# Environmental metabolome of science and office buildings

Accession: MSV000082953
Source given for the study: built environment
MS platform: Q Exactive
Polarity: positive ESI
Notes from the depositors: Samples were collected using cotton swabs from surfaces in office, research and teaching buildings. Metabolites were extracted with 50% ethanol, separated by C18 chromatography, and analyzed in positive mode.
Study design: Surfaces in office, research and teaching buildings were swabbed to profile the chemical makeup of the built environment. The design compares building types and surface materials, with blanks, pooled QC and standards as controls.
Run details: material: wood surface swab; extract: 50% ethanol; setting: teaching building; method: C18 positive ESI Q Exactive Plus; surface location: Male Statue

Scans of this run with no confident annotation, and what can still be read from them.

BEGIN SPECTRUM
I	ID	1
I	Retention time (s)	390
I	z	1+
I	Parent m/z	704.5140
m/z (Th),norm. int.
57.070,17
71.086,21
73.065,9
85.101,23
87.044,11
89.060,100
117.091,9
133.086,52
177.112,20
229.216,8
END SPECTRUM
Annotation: Tentatively CCCCCCCCCCOCCOCCOCCOCCOCCOCCOCCOCCOCCOCCOCCOCCO or a related isomer (C34H70O13, [M+NH4]+). Class: Organooxygen compounds.
Candidates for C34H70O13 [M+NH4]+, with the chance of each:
- CCCCCCCCCCOCCOCCOCCOCCOCCOCCOCCOCCOCCOCCOCCOCCO, p=0.53
- none of these, p=0.47

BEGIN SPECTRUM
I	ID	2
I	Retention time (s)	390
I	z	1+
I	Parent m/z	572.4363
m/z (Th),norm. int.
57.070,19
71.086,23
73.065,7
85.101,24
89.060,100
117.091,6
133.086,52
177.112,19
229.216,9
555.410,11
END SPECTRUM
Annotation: Tentatively CCCCCCCCCCOCCOCCOCCOCCOCCOCCOCCOCCOCCO or a related isomer (C28H58O10, [M+NH4]+). Class: Organooxygen compounds.
Candidates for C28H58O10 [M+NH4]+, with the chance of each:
- CCCCCCCCCCOCCOCCOCCOCCOCCOCCOCCOCCOCCO, p=0.54
- CC(C)CCCCCCCOCCOCCOCCOCCOCCOCCOCCOCCOCCO, p=0.04
- none of these, p=0.42

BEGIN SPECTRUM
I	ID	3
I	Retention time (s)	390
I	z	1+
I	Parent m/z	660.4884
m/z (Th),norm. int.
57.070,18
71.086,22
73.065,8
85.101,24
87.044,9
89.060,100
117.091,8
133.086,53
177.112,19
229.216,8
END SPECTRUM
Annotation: Tentatively CCCCCCCCCCOCCOCCOCCOCCOCCOCCOCCOCCOCCOCCOCCO or a related isomer (C32H66O12, [M+NH4]+). Class: Organooxygen compounds.
Candidates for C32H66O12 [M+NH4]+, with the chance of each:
- CCCCCCCCCCOCCOCCOCCOCCOCCOCCOCCOCCOCCOCCOCCO, p=0.61
- none of these, p=0.39

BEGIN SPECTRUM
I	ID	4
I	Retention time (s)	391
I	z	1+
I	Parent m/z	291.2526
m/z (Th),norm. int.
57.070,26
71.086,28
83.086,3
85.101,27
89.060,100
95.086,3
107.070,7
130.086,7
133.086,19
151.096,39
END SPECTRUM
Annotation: Tentatively 2-[2-(2-decoxyethoxy)ethoxy]ethanol, CCCCCCCCCCOCCOCCOCCO or a related isomer (C16H34O4, [M+H]+). Class: Organooxygen compounds.
Candidates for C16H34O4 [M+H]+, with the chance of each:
- 2-[2-(2-decoxyethoxy)ethoxy]ethanol, CCCCCCCCCCOCCOCCOCCO, p=0.53
- 2-[2-(2-decan-2-yloxyethoxy)ethoxy]ethanol, CCCCCCCCC(C)OCCOCCOCCO, p=0.04
- none of these, p=0.43

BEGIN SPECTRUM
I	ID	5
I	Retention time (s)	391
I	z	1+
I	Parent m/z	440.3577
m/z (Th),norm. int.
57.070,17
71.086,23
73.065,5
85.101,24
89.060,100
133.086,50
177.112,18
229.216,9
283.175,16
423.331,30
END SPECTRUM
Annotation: Tentatively CCCCCCCCCCOCCOCCOCCOCCOCCOCCO or a related isomer (C22H46O7, [M+NH4]+). Class: Organooxygen compounds.
Candidates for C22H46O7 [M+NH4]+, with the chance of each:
- CCCCCCCCCCOCCOCCOCCOCCOCCOCCO, p=0.64
- CC(C)CCCCCCCOCCOCCOCCOCCOCCOCCO, p=0.06
- none of these, p=0.30

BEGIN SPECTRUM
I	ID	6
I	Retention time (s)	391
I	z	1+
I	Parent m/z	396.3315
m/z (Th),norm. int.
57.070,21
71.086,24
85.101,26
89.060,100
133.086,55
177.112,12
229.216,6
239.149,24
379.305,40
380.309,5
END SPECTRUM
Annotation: Tentatively 2-[2-[2-[2-(2-decoxyethoxy)ethoxy]ethoxy]ethoxy]ethanol, CCCCCCCCCCOCCOCCOCCOCCOCCO or a related isomer (C20H42O6, [M+NH4]+). Class: Organooxygen compounds.
Candidates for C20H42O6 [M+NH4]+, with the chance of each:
- 2-[2-[2-[2-(2-decoxyethoxy)ethoxy]ethoxy]ethoxy]ethanol, CCCCCCCCCCOCCOCCOCCOCCOCCO, p=0.53
- CCCCC(C)CCCCOCCOCCOCCOCCOCCO, p=0.06
- CCCCCCC(C)CCOCCOCCOCCOCCOCCO, p=0.05
- CC(C)CCCCCCCOCCOCCOCCOCCOCCO, p=0.04
- CCCCCC(C)CCCOCCOCCOCCOCCOCCO, p=0.04
- none of these, p=0.28

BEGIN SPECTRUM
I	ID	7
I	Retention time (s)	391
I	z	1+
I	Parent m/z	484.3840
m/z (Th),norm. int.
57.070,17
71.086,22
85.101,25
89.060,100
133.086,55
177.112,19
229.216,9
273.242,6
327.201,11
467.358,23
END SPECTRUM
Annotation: Tentatively CCCCCCCCCCOCCOCCOCCOCCOCCOCCOCCO or a related isomer (C24H50O8, [M+NH4]+). Class: Organooxygen compounds.
Candidates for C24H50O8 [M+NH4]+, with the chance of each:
- CCCCCCCCCCOCCOCCOCCOCCOCCOCCOCCO, p=0.68
- none of these, p=0.32

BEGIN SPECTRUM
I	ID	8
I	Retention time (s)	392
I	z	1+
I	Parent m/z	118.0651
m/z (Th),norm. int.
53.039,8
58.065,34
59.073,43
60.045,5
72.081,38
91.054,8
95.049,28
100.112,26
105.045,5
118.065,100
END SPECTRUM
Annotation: Composition C8H8N+; not identified further.

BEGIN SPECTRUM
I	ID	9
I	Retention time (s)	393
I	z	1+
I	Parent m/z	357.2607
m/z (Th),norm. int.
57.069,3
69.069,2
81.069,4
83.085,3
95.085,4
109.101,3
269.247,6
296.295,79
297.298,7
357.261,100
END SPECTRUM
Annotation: Ion formula probably C18H38NaO5+.

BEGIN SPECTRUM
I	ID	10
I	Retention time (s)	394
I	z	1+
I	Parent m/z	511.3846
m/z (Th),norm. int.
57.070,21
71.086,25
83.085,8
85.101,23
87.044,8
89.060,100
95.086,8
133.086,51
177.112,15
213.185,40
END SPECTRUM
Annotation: Ion formula probably C26H55O9+.

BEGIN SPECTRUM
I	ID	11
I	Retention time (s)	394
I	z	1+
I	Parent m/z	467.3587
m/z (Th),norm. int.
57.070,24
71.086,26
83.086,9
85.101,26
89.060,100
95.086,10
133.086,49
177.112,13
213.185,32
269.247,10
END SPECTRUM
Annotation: Likely formula C24H50O8 ([M+H]+, ion C24H51O8+). A better scan would help confirm this.

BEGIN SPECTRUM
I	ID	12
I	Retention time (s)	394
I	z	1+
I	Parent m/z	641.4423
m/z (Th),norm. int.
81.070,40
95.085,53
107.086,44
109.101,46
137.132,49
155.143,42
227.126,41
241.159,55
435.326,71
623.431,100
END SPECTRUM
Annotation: Neutral losses: H2O to 623.431. By mass alone: 155.143 C10H19O+, 137.132 C10H17+, 109.101 C8H13+, 107.086 C8H11+, 95.085 C7H11+.

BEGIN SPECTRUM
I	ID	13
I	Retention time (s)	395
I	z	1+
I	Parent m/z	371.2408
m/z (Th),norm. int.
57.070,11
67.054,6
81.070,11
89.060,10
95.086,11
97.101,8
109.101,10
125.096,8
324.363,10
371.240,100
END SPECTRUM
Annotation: Likely formula C18H36O6 ([M+Na]+, ion C18H36NaO6+).

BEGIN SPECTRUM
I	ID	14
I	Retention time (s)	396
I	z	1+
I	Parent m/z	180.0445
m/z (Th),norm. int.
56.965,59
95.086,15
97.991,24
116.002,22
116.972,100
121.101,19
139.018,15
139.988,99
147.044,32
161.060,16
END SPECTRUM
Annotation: Unassigned.

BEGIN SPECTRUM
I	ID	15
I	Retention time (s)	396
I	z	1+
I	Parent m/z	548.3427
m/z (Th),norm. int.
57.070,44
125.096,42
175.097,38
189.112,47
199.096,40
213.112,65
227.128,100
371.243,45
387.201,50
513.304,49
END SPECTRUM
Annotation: Ion formula probably C27H50NO10+.
